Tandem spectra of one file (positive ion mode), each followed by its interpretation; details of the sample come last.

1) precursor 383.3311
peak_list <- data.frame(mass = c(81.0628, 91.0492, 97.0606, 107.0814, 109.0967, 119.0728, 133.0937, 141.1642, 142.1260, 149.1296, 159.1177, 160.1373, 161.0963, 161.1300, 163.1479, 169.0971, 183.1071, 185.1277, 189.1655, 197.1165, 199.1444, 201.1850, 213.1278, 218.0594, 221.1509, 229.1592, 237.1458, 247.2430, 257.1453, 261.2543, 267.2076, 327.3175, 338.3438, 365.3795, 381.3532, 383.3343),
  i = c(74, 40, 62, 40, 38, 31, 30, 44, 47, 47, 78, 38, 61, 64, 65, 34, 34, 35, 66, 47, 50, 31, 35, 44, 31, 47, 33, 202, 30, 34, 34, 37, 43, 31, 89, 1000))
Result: Fragments with one fitting formula: 163.1479 C12H19+, 141.1642 C10H21+. Retention 6.6 min.

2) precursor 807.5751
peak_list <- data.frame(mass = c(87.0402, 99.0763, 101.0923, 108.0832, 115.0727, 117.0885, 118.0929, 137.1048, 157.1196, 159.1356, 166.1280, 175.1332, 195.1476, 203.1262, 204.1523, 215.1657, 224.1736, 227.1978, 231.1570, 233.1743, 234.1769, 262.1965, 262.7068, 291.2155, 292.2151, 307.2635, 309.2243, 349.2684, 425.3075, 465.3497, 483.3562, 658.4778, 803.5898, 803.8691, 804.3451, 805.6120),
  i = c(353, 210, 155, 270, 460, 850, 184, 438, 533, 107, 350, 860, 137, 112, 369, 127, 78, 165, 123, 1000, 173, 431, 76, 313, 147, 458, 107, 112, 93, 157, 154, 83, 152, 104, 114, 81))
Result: Ion formula probably C46H81NO8P+. What was isolated is the M+1 isotope of that ion. Retention 6.6 min.

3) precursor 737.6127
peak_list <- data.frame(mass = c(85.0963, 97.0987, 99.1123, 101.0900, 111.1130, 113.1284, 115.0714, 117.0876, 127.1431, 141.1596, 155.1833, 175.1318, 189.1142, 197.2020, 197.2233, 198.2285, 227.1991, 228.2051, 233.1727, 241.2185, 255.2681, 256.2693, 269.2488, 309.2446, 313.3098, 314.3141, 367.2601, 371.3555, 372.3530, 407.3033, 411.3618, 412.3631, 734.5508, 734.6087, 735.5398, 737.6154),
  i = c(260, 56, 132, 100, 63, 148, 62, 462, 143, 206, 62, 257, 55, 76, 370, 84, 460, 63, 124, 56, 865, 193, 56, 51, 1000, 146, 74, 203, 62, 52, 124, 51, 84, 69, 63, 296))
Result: Ion C41H85O10+, likely [M+H]+ of C41H84O10; structure open. Likely class: Organooxygen compounds. Retention 7.0 min.
Peaks:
- m/z 737.6154 C41H85O10+ precursor
- m/z 367.2601 C25H35O2+
- m/z 313.3098 C20H41O2+
- m/z 269.2488 C17H33O2+
- m/z 255.2681 C17H35O+
- m/z 233.1727 C12H25O4+
- m/z 227.1991 C14H27O2+
- m/z 175.1318 C9H19O3+
Structure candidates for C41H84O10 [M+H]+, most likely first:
- 0.13 CCCCCCCCCCCCCCOCC(C)OCC(C)OCC(C)OCC(C)OCC(C)OCC(C)OCC(C)OCC(C)OCC(C)O (in silico)
- 0.87 other

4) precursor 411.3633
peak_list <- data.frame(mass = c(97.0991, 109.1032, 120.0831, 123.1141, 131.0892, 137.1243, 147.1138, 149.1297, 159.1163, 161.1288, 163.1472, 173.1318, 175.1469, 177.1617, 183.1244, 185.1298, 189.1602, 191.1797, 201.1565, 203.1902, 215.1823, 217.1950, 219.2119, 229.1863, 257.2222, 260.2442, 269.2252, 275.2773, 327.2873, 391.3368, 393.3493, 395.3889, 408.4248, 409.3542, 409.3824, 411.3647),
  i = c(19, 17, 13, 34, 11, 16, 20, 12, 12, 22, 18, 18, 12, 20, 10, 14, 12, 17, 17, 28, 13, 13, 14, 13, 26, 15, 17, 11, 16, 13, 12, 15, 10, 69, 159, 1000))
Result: Ion formula probably C29H47O+. This scan alone may not settle the call. Retention 6.6 min.

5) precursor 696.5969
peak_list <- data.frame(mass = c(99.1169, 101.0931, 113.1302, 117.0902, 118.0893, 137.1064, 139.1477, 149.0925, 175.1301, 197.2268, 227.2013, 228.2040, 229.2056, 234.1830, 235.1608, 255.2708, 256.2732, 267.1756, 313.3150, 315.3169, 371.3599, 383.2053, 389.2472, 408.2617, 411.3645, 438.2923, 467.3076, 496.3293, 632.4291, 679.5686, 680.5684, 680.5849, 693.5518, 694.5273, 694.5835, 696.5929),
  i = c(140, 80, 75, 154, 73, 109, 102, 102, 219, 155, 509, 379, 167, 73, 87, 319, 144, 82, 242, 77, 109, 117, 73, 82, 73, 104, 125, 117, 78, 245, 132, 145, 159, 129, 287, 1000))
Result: Ion formula probably C38H82NO9+. This ion alone may not settle the call. Retention 6.8 min.

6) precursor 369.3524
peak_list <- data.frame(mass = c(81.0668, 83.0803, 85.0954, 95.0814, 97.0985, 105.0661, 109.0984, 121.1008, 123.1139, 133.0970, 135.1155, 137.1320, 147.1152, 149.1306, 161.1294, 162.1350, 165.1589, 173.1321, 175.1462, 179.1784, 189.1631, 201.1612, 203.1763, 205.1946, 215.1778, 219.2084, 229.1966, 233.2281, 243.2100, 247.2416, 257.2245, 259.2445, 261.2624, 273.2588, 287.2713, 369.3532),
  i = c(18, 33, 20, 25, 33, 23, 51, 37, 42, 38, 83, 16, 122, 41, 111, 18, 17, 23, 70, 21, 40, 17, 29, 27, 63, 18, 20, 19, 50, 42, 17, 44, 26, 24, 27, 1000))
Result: [M+H-H2O]+ of C27H46O; best candidate, uncertain: Cholesterol, CC(C)CCCC(C)C1CCC2C3CC=C4CC(O)CCC4(C)C3CCC12C. Likely class: Steroids and steroid derivatives. Retention 7.0 min.
Peaks:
- m/z 369.3532 C27H45+ precursor
- m/z 287.2713 C21H35+ loss of C6H10
- m/z 273.2588 C20H33+ loss of C7H12
- m/z 257.2245 C19H29+
- m/z 247.2416 C18H31+
- m/z 243.2100 C18H27+
- m/z 219.2084 C16H27+
- m/z 215.1778 C16H23+
- m/z 205.1946 C15H25+
- m/z 201.1612 C15H21+
- m/z 189.1631 C14H21+
- m/z 179.1784 C13H23+
- m/z 175.1462 C13H19+
- m/z 173.1321 C13H17+
- m/z 149.1306 C11H17+
- m/z 147.1152 C11H15+
- m/z 137.1320 C10H17+
- m/z 135.1155 C10H15+
- m/z 121.1008 C9H13+
Structure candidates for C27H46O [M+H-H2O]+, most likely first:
- 0.60 Cholesterol, CC(C)CCCC(C)C1CCC2C3CC=C4CC(O)CCC4(C)C3CCC12C
- 0.40 other

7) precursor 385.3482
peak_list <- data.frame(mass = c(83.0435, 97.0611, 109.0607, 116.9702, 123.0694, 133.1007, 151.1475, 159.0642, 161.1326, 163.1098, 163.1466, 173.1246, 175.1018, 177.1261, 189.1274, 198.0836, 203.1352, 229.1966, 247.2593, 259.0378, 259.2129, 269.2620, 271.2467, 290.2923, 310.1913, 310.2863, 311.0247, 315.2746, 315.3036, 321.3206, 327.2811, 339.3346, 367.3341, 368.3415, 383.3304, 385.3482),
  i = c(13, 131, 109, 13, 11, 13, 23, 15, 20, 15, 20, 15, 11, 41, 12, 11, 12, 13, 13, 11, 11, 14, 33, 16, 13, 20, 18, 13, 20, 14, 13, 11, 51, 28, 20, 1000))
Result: Ion formula probably C27H45O+. Retention 6.8 min.

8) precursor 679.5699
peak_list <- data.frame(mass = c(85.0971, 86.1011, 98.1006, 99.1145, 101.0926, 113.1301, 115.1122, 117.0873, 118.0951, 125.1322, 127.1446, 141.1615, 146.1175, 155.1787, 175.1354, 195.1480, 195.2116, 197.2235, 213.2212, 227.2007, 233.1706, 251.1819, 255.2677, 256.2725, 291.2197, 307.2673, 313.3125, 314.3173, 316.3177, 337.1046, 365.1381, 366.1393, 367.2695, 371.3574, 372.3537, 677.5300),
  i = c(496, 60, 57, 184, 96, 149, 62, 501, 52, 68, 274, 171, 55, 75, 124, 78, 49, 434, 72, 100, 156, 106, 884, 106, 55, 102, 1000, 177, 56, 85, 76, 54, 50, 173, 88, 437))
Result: Ion C38H79O9+, likely [M+H]+ of C38H78O9; structure open. Retention 6.8 min.

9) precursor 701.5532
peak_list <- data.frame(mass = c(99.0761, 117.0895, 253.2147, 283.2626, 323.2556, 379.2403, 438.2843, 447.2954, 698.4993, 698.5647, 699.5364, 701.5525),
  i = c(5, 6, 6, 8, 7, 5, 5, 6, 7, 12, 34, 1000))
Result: Ion formula probably C38H78NaO9+. This ion alone may not settle the call. Retention 6.8 min.

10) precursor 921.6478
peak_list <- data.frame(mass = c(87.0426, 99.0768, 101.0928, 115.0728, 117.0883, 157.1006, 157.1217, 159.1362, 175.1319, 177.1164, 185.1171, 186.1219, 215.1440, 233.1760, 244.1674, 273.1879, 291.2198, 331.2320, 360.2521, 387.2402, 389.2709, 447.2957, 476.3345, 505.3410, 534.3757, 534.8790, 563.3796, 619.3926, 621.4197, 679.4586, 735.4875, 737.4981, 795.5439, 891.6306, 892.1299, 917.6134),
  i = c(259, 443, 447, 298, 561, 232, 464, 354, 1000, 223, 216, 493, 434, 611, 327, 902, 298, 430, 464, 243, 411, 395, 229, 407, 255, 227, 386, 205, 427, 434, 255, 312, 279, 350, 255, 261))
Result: Losses from the precursor: CH2O to 891.6306. Fragments with one fitting formula: 87.0426 C4H7O2+. Retention 7.0 min.

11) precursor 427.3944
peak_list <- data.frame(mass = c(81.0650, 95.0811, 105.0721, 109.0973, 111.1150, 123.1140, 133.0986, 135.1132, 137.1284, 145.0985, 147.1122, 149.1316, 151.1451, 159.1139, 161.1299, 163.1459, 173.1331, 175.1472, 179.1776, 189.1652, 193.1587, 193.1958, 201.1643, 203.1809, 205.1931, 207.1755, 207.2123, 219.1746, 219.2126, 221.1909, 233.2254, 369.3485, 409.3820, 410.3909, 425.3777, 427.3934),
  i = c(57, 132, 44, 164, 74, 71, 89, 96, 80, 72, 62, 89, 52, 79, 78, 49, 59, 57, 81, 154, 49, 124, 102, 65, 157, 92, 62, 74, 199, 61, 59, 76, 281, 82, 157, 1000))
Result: The ion is C30H51O+. Retention 6.7 min.

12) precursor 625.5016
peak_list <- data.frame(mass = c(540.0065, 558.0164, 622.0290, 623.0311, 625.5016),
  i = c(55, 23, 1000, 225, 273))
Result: The ion is C35H70NaO7+. This ion alone may not settle the call. Much of the strong signal is not assigned to this ion. Retention 7.0 min.

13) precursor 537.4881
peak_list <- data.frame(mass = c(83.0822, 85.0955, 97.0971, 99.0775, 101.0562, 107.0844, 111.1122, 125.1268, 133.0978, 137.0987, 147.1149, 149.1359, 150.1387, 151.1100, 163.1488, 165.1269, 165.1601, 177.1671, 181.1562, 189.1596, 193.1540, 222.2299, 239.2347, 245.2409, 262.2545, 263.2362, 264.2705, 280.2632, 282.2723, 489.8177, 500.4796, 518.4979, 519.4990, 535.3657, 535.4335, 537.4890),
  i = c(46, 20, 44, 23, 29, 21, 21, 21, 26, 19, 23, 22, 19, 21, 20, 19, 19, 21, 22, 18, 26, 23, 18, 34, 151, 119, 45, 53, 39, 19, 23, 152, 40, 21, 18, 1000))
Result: Ion formula probably C34H65O4+. Retention 6.9 min.

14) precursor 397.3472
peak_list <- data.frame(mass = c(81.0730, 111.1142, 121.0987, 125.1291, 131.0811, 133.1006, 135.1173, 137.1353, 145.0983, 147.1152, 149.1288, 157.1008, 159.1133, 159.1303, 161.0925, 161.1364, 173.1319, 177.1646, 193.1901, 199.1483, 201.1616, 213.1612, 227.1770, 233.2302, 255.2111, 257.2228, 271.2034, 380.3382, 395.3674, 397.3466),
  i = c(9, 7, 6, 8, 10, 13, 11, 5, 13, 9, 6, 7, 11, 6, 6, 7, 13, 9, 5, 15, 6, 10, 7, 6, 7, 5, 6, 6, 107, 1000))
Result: Ion formula probably C28H45O+. Retention 6.9 min.

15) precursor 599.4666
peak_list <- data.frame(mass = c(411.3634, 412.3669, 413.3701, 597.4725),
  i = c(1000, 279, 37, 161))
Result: Ion C38H63O5+, likely [M+H]+ of C38H62O5; structure open. Retention 6.6 min.
Peaks:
- m/z 411.3634 C29H47O+
Structure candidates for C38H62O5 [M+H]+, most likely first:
- 0.15 CCC(CCC(C)C1CCC2C3C(=O)C=C4CC(OC(=O)CCCCCCCC(=O)O)CCC4(C)C3CCC12C)C(C)C (in silico)
- 0.85 other

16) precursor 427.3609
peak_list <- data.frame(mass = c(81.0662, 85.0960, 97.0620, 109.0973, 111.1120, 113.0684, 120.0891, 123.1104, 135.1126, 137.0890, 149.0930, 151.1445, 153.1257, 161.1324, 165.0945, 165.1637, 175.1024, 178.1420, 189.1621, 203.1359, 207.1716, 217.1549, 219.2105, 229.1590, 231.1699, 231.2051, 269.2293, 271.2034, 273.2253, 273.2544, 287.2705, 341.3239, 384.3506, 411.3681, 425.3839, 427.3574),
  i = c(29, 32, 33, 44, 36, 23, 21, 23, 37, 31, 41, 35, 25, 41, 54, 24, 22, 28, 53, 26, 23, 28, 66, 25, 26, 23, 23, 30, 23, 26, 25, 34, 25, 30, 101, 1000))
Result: Losses from the precursor: HNCO to 384.3506. Fragments with one fitting formula: 165.1637 C12H21+, 161.1324 C12H17+. Retention 6.7 min.

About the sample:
Organism or sample type: Homo sapiens
MS platform: maXis
Material: skin
Clinical group: healthy
Title: DrugMetabolism
